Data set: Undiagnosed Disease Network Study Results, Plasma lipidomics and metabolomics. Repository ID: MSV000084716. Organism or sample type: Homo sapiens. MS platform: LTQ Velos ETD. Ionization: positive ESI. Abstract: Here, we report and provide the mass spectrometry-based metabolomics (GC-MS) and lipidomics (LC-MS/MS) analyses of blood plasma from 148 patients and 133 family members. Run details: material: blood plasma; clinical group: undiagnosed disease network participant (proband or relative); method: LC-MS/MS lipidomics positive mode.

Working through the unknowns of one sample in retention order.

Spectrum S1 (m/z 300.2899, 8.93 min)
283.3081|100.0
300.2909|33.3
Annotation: Ion formula C18H38NO2+; adduct and structure open. This scan alone may not settle the call. Much of the strong signal is not assigned to this ion.

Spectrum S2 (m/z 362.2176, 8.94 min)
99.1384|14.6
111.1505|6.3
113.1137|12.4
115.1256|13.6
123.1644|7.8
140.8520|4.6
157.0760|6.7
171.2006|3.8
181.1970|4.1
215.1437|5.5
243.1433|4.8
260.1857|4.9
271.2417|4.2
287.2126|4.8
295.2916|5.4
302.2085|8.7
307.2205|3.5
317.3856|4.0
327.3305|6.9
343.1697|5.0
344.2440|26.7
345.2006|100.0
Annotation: Ion formula C17H32NO7+; adduct and structure open. This scan alone may not settle the call.

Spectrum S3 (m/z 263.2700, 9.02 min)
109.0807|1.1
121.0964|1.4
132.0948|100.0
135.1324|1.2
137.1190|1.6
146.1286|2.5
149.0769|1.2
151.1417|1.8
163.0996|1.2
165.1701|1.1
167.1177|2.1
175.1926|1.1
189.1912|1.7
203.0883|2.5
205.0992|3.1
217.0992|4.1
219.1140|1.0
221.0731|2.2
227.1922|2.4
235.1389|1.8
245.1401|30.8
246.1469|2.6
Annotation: Tentative composition C14H35N2O2+. This scan alone may not settle the call. Much of the strong signal is not assigned to this ion.

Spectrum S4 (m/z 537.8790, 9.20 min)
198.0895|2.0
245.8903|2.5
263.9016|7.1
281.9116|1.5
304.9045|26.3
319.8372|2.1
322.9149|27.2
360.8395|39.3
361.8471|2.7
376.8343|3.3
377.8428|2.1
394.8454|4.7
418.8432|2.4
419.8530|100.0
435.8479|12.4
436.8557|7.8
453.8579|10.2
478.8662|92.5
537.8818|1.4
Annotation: Reads as inorganic or metal-containing ion. Confidence 0.80.

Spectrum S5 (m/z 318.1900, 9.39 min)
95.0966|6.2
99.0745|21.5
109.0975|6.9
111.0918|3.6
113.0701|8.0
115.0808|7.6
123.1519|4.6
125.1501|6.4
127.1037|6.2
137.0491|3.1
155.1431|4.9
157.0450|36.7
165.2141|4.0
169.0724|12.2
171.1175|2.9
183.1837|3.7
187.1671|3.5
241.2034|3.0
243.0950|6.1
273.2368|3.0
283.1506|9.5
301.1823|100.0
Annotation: Tentative composition C15H28NO6+. This scan alone may not settle the call. Much of the strong signal is not assigned to this ion.

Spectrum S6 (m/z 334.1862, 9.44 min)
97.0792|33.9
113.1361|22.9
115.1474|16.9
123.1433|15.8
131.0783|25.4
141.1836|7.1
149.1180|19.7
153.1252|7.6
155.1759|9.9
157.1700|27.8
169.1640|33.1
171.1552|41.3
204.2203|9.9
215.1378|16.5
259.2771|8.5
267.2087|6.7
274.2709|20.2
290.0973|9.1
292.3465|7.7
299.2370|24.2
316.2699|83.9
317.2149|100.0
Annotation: Low-mass fragments fit 157.1700 C9H21N2+, 149.1180 C7H17O3+.

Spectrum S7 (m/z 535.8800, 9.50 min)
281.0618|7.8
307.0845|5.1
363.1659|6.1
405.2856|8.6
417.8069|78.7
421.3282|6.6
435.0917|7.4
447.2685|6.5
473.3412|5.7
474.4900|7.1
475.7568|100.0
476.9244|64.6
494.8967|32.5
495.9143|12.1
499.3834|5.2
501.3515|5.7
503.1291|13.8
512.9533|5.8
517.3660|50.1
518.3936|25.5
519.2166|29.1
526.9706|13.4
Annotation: Reads as inorganic or metal-containing ion. This scan alone may not settle the call. Confidence 0.78.

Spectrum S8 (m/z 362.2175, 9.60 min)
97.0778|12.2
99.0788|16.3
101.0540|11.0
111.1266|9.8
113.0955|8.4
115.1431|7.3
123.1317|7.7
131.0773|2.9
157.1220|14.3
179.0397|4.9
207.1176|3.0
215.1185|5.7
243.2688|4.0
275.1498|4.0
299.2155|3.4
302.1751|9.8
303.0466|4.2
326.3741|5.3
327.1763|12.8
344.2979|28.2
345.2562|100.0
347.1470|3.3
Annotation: Ion formula C17H32NO7+; adduct and structure open. This scan alone may not settle the call.
